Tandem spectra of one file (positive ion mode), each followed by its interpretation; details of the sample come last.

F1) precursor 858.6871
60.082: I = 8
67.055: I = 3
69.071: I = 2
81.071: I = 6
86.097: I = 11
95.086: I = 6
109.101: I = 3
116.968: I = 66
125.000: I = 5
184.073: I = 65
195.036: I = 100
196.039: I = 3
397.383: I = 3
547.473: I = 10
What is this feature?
Low-mass fragments fit 95.086 C7H11+, 86.097 C5H12N+, 81.071 C6H9+. No confident formula. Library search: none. Observed at 17.3 min.

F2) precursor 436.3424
57.071: I = 16 C4H9+
71.086: I = 22 C5H11+
73.029: I = 4 C3H5O2+
85.102: I = 4
89.060: I = 5
92.023: I = 26
98.984: I = 5
100.113: I = 4
149.023: I = 100 C8H5O3+
167.034: I = 6 C8H7O4+
195.036: I = 3
242.120: I = 5
376.258: I = 12
391.340: I = 4
Identity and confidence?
Likely formula C26H42O4 ([M+NH4]+, ion C26H46NO4+). Class: Benzene and substituted derivatives. Confidence 0.88. Observed at 17.3 min.
Ranked candidates for C26H42O4 [M+NH4]+: Dinonyl phthalate, CCCCCCCCCOC(=O)c1ccccc1C(=O)OCCCCCCCCC: 0.11; Octyl decyl phthalate, CCCCCCCCCCOC(=O)c1ccccc1C(=O)OCCCCCCCC: 0.05; 1-O-heptyl 2-O-undecyl benzene-1,2-dicarboxylate, CCCCCCCCCCCOC(=O)c1ccccc1C(=O)OCCCCCCC: 0.04; bis(2-ethylheptyl) benzene-1,2-dicarboxylate, CCCCCC(CC)COC(=O)c1ccccc1C(=O)OCC(CC)CCCCC: 0.03; not listed: 0.77

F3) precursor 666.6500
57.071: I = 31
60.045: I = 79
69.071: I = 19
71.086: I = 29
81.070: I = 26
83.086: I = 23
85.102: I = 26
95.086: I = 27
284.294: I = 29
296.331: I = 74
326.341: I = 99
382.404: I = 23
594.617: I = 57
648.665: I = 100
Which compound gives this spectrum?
Low-mass fragments fit 95.086 C7H11+, 85.102 C6H13+, 83.086 C6H11+, 81.070 C6H9+, 69.071 C5H9+. No confident formula. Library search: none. Observed at 17.5 min.

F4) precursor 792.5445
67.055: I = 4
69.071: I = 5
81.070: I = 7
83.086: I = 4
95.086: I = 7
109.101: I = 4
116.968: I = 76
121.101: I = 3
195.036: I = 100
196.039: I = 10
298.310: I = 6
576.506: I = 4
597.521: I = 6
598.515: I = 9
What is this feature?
Low-mass fragments fit 95.086 C7H11+, 81.070 C6H9+. No confident formula. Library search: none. Observed at 17.6 min.

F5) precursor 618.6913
55.055: I = 7 C4H7+
57.071: I = 8 C4H9+
69.071: I = 15 C5H9+
71.086: I = 9 C5H11+
83.086: I = 13 C6H11+
97.102: I = 8 C7H13+
268.299: I = 12
310.347: I = 7 C21H44N+
312.362: I = 8
324.363: I = 13 C22H46N+
325.367: I = 4
338.377: I = 8
340.393: I = 9
618.694: I = 100 C43H88N+ (precursor)
Identity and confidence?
Tentative composition C43H88N+. Confidence 0.85. Observed at 17.7 min.

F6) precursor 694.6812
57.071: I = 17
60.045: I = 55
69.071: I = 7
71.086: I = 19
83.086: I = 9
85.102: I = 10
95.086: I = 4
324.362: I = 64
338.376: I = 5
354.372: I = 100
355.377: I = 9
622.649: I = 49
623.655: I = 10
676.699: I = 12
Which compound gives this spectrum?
Low-mass fragments fit 85.102 C6H13+, 83.086 C6H11+, 71.086 C5H11+. No confident formula. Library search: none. Observed at 17.9 min.

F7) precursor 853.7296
67.055: I = 45 C5H7+
69.071: I = 39 C5H9+
79.055: I = 21 C6H7+
81.070: I = 66 C6H9+
83.086: I = 33 C6H11+
92.020: I = 20
93.070: I = 34 C7H9+
95.086: I = 67 C7H11+
107.086: I = 19 C8H11+
109.101: I = 33 C8H13+
121.101: I = 30 C9H13+
135.117: I = 27 C10H15+
599.503: I = 22
853.727: I = 100 C53H98NaO6+ (precursor)
Annotation?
Likely formula C53H98O6 ([M+Na]+, ion C53H98NaO6+). Class: Glycerolipids. Confidence 0.73. Observed at 18.0 min.

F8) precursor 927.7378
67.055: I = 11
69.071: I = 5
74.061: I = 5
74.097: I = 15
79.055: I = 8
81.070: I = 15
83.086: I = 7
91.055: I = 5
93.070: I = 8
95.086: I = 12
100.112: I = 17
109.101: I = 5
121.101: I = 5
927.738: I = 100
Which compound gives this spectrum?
Low-mass fragments fit 121.101 C9H13+, 109.101 C8H13+, 100.112 C6H14N+, 95.086 C7H11+, 93.070 C7H9+, 91.055 C7H7+, 83.086 C6H11+, 81.070 C6H9+, 79.055 C6H7+, 74.097 C4H12N+, 74.061 C3H8NO+, 69.071 C5H9+, 67.055 C5H7+. No confident formula. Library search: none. Observed at 18.1 min.

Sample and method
Organism or sample type: Homo sapiens
Acquired on: Q-Exactive MS
Study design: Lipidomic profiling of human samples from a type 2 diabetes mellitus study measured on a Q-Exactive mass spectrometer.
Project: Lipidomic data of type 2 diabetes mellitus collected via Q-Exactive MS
Tags: metabolomics
